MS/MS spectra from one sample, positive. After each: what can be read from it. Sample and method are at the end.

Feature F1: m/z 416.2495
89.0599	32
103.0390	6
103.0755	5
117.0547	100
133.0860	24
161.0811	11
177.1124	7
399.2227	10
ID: [M+NH4]+ of C17H34O10; a weak lead is COC(=O)COCCOCCOCCOCCOCCOCCOCCO or something close to it. Eluted at 262 s.
Peak assignments: 89.0599 C4H9O2+; 103.0390 C4H7O3+; 103.0755 C5H11O2+; 117.0547 C5H9O3+; 133.0860 C6H13O3+; 161.0811 C7H13O4+; 177.1124 C8H17O4+; 399.2227 C17H35O10+ (NH3 lost)
Chance of each structure for C17H34O10 [M+NH4]+: COC(=O)COCCOCCOCCOCCOCCOCCOCCO, p=0.38; something else, p=0.62

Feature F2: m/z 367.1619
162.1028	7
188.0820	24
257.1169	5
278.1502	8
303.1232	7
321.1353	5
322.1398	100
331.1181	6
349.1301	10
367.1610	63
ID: Precursor loses CH3NO to 322.1398. Low-mass fragments fit 162.1028 C9H12N3+. Formula candidates: C16H23N4O6+ (score 0.10, explains 83%). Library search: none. Eluted at 262 s.

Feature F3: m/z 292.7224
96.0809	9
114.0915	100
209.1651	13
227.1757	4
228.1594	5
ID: No confident formula. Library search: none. Eluted at 262 s.

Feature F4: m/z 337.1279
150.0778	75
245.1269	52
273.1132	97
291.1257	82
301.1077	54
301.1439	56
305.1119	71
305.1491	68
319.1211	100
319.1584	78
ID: Ion formula probably C17H21O7+. Eluted at 263 s.
Peak assignments: 273.1132 C16H17O4+ (CH2O2 + H2O lost); 301.1077 C17H17O5+ (2 H2O lost)

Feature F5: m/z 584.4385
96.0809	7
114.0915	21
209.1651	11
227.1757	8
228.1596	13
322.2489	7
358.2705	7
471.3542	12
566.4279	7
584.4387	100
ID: Likely NCCCCCC(=O)NCCCCCC(=O)NCCCCCC(=O)NCCCCCC(=O)NCCCCCC(=O)O (C30H57N5O6, [M+H]+). Class: Fatty Acyls. Eluted at 266 s.
Peak assignments: 96.0809 C6H10N+; 114.0915 C6H12NO+ from *C(=O)CCCCCN; 209.1651 C12H21N2O+; 227.1757 C12H23N2O2+ from *C(=O)CCCCCNC(=O)CCCCCN; 228.1596 C12H22NO3+ from *CCCCCC(=O)NCCCCCC(=O)O; 322.2489 C18H32N3O2+; 358.2705 C18H36N3O4+ from *NCCCCCC(=O)NCCCCCC(=O)NCCCCCC(=O)O; 471.3542 C24H47N4O5+ from *NCCCCCC(=O)NCCCCCC(=O)NCCCCCC(=O)NCCCCCC(=O)O; 566.4279 C30H56N5O5+ (H2O lost); 584.4387 C30H58N5O6+ (precursor)
Chance of each structure for C30H57N5O6 [M+H]+: NCCCCCC(=O)NCCCCCC(=O)NCCCCCC(=O)NCCCCCC(=O)NCCCCCC(=O)O, p=0.80; something else, p=0.20

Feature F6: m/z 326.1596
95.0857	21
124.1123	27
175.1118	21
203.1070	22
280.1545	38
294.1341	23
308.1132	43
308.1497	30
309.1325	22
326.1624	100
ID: Precursor loses NH3 to 309.1325, H2O to 308.1497, CH4O to 294.1341, CH2O2 to 280.1545. Low-mass fragments fit 124.1123 C8H14N+, 95.0857 C7H11+. No confident formula. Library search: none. Eluted at 268 s.

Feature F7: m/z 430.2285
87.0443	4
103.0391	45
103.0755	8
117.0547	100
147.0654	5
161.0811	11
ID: Likely COC(=O)COCCOCCOCCOCCOCCOCCOCC(=O)O (C17H32O11, [M+NH4]+). Class: Carboxylic acids and derivatives. Eluted at 269 s.
Peak assignments: 87.0443 C4H7O2+; 103.0391 C4H7O3+; 103.0755 C5H11O2+; 117.0547 C5H9O3+ from *CCOCC(=O)OC; 147.0654 C6H11O4+; 161.0811 C7H13O4+ from *CCOCCOCC(=O)OC
Chance of each structure for C17H32O11 [M+NH4]+: COC(=O)COCCOCCOCCOCCOCCOCCOCC(=O)O, p=0.74; something else, p=0.26

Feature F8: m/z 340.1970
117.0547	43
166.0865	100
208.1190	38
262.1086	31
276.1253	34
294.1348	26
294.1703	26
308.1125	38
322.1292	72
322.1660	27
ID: Low-mass fragments fit 117.0547 C5H9O3+. No confident formula. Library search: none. Eluted at 269 s.

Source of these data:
Source given for the study: environmental samples
MS platform: Q-Exactive
Study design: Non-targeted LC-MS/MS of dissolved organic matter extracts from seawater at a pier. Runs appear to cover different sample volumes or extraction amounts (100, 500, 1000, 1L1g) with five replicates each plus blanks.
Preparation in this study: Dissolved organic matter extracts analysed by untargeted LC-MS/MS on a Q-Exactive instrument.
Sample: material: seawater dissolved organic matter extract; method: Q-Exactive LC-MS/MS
Study: DOM Scripps Pier - 02162016
